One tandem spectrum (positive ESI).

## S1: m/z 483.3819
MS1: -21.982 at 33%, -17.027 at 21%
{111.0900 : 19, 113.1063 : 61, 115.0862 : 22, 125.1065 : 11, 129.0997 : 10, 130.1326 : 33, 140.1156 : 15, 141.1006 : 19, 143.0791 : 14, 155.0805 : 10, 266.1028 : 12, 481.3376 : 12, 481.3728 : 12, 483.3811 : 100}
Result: Small ions: 155.0805 C7H11N2O2+, 141.1006 C7H13N2O+, 130.1326 C6H16N3+, 125.1065 C7H13N2+, 113.1063 C6H13N2+. Retention time: 5.9 min. CE 36.

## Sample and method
Organism or sample type: Homo sapiens
Instrument: Agilent 6550 QTOF
Method: HILIC positive mode
Material: follicular fluid
This injection: sample source: Follicular fluid; fertility status: Control
Title: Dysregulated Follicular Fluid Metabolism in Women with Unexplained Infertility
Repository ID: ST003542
